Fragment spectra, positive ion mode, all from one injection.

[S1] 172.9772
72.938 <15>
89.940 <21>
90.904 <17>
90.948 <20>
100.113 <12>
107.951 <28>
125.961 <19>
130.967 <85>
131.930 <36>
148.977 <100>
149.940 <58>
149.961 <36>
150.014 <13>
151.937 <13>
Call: Reads as inorganic or metal-containing ion. Confidence 0.80. RT = 92 s

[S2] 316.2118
50.051 <6>
85.065 <9> <C5H9O+>
87.045 <47> <C4H7O2+>
102.092 <8> <C5H12NO+>
128.873 <6>
131.165 <7>
159.065 <22> <C7H11O4+>
176.092 <19> <C7H14NO4+>
216.123 <91> <C10H18NO4+>
217.127 <16>
229.054 <8>
282.354 <7>
292.022 <7>
316.212 <100> <C16H30NO5+ precursor>
Call: C16H30NO5+; most likely C16H29NO5 as [M+H]+. No structure assigned. This scan alone may not settle the call. Confidence 0.92. RT = 93 s.
Chance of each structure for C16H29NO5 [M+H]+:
- COC(=O)CCC(=O)OCCN1C(C)(C)CC(O)CC1(C)C (44%)
- C=C(CC(=O)OC)OOCCN1C(C)(C)CC(O)CC1(C)C (5%)
- COC(=O)CCC(=O)OCCN1C(C)(C)CCC(O)C1(C)C (3%)
- not listed (48%)

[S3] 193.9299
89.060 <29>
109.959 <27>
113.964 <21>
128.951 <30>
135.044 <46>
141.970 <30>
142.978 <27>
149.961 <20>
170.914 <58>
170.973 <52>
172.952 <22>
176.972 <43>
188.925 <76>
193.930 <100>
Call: Reads as inorganic or metal-containing ion. Confidence 0.80. RT = 93 s

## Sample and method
Sample origin: Homo sapiens
Instrument: Q Exactive
Study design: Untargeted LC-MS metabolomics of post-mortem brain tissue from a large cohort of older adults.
Material: brain tissue
Project: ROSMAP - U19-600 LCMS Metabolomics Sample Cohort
Tags: brain
